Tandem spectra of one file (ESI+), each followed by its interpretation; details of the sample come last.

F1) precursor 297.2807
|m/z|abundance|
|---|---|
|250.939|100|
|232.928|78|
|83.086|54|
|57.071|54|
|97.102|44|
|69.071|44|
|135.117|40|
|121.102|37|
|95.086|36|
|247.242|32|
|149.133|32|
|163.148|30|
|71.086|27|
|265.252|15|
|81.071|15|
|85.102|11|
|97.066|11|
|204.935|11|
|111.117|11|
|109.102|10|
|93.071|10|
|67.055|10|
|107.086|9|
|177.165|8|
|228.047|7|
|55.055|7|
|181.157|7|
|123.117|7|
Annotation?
Assigned ions: 97.102 C7H13+, 83.086 C6H11+, 57.071 C4H9+. The ion is C19H37O2+. (p = 0.93). RT = 3568 s

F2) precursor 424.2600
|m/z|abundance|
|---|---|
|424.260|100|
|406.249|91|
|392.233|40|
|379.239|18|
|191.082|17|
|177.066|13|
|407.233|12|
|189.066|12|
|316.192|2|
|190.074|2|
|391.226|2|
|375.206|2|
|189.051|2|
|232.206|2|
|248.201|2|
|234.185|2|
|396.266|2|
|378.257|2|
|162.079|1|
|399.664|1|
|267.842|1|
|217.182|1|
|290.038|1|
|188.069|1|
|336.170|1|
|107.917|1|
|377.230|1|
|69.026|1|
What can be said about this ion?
Losses from the precursor: NH3 to 407.233, H2O to 406.249, CH4O to 392.233, CH3NO to 379.239. No formula scored well. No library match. RT = 3633 s

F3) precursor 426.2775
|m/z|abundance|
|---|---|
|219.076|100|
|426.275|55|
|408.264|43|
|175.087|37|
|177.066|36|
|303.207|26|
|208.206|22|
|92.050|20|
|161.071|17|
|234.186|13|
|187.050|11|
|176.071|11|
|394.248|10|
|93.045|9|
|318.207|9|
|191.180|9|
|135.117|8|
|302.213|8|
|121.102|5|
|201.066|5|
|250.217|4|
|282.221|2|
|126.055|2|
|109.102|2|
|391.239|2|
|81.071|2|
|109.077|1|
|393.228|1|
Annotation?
By mass alone: 135.117 C10H15+, 93.045 C5H5N2+, 92.050 C6H6N+. No formula scored well. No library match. RT = 3719 s

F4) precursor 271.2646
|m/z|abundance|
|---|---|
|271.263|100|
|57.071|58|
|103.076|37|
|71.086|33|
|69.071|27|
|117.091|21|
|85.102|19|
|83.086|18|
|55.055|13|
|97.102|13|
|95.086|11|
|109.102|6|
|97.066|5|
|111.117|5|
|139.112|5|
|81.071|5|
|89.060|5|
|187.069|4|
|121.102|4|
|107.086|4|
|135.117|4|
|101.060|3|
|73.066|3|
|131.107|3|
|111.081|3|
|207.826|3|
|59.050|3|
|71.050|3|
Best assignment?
By mass alone: 103.076 C5H11O2+, 71.086 C5H11+, 69.071 C5H9+. No formula scored well. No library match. RT = 3643 s

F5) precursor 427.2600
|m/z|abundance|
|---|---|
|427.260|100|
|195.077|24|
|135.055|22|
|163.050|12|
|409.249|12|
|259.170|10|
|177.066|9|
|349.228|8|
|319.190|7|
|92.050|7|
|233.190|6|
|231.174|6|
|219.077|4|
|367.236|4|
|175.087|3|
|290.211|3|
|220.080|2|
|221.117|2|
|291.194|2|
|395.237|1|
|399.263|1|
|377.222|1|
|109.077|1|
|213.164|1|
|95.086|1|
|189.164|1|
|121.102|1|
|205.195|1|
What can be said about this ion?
Best ion formula, uncertain: C25H35N2O4+. A better scan would help confirm this. RT = 3697 s

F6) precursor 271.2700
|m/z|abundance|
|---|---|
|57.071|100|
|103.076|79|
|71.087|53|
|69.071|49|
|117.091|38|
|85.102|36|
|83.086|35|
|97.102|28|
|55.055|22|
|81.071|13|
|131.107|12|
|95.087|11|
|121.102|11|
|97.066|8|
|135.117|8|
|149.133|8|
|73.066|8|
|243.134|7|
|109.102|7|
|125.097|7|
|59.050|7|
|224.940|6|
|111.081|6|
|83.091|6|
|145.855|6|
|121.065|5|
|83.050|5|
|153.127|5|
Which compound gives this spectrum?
No formula scored well. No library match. RT = 3751 s

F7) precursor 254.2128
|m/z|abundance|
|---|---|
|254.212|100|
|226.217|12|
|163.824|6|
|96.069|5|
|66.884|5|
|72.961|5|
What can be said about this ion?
Losses from the precursor: CO to 226.217. Best ion formula, uncertain: C15H28NO2+. RT = 3755 s

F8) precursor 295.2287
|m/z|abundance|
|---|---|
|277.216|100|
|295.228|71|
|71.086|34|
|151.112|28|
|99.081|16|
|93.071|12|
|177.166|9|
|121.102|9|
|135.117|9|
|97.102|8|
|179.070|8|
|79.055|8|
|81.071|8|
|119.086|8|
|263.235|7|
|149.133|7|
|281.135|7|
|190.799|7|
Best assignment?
Assigned ions: 151.112 C10H15O+, 99.081 C6H11O+, 93.071 C7H9+, 71.086 C5H11+. The ion is C18H31O3+. RT = 3610 s

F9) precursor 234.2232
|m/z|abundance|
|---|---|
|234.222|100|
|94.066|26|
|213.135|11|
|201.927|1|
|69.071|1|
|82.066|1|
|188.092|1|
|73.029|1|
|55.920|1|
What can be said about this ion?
By mass alone: 94.066 C6H8N+, 69.071 C5H9+. No formula scored well. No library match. RT = 3659 s

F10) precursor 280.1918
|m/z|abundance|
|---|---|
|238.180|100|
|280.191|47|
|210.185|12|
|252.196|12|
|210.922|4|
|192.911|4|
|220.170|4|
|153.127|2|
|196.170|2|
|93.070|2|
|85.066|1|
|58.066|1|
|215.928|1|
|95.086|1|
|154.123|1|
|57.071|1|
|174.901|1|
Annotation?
Losses from the precursor: CO to 252.196. The ion is C16H26NO3+. This ion alone may not settle the call. RT = 3681 s

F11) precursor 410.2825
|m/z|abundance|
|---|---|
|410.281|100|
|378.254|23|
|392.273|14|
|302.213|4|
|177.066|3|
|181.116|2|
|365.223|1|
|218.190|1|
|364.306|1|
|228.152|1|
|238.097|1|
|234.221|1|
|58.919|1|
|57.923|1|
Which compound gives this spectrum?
Losses from the precursor: H2O to 392.273. C25H36N3O2+; most likely C25H35N3O2 as [M+H]+. No structure assigned. RT = 3637 s

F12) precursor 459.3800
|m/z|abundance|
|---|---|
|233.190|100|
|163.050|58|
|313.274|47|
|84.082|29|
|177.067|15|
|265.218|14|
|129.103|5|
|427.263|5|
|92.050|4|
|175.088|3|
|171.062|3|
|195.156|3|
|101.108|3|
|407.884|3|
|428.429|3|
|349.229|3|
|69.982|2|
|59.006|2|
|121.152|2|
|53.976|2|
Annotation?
By mass alone: 129.103 C6H13N2O+, 84.082 C5H10N+. Commonly read as 84.082 (lysine or pipecolate immonium), though other structures fit. No formula scored well. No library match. RT = 3549 s

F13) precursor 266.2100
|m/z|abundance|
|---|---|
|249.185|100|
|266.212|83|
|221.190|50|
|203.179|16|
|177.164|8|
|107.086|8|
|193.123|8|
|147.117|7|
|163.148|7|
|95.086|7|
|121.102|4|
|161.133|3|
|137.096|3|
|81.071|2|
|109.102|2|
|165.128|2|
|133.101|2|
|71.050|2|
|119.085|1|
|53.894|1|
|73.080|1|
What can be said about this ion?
No formula scored well. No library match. RT = 3742 s

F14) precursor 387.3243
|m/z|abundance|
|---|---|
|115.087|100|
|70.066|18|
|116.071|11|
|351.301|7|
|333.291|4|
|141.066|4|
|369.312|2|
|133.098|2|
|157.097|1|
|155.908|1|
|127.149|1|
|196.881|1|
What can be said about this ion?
Fragments: 115.087 C5H11N2O+, 70.066 C4H8N+. Tentatively 3-hydroxyhexadecanoyl ornithine, CCCCCCCCCCCCCC(O)CC(=O)NC(CCCN)C(=O)O or a related isomer (C21H42N2O4, [M+H]+). (p = 0.56). RT = 3564 s.
Candidates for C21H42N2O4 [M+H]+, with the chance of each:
- 0.56 3-hydroxyhexadecanoyl ornithine, CCCCCCCCCCCCCC(O)CC(=O)NC(CCCN)C(=O)O
- 0.44 not listed

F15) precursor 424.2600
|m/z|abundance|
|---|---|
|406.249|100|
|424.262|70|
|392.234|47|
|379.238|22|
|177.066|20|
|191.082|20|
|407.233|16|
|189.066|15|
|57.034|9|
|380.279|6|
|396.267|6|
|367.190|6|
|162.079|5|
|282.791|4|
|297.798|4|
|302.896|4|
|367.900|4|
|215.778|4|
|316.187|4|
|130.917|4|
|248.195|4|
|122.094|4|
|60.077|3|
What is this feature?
Losses from the precursor: NH3 to 407.233, H2O to 406.249, CH4O to 392.234, CH3NO to 379.238. By mass alone: 162.079 C7H8N5+. No formula scored well. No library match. RT = 3576 s

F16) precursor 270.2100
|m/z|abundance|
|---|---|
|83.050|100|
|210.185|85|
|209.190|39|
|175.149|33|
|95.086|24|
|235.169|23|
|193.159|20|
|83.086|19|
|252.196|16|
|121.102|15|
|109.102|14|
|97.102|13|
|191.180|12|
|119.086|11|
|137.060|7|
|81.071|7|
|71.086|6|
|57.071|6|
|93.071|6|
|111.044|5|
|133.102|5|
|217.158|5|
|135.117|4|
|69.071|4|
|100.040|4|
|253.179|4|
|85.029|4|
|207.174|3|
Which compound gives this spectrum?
No formula scored well. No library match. RT = 3517 s

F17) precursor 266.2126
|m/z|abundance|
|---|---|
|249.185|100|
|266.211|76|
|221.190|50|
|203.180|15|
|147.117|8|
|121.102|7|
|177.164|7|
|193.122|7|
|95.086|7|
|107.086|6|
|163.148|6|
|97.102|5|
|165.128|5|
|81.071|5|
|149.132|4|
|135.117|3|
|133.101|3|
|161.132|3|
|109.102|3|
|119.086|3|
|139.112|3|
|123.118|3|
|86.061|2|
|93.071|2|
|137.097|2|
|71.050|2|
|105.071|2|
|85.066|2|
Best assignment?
Losses from the precursor: CH3NO to 221.190. Best ion formula, uncertain: C16H28NO2+. A better scan would help confirm this. RT = 3706 s

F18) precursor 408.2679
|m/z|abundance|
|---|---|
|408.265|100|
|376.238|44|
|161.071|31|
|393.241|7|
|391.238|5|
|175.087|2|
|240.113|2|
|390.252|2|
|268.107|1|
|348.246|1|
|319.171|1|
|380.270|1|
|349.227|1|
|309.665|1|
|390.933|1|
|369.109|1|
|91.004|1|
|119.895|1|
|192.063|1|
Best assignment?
Main product ions: 175.087 C10H11N2O+, 161.071 C9H9N2O+. C25H34N3O2+; most likely C25H33N3O2 as [M+H]+. No structure assigned. RT = 3521 s

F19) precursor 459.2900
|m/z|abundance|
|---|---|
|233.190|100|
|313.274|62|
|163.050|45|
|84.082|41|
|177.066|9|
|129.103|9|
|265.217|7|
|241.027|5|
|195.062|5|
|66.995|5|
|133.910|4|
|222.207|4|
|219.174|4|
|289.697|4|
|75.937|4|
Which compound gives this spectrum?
By mass alone: 129.103 C6H13N2O+, 84.082 C5H10N+. Commonly read as 84.082 (lysine or pipecolate immonium), though other structures fit. No formula scored well. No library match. RT = 3560 s

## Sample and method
Species: Streptomyces coelicolor
MS platform: Diones UltiMate 3000
Preparation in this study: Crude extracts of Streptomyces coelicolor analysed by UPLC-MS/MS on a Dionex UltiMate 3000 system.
Project: Streptomyces data August 2019
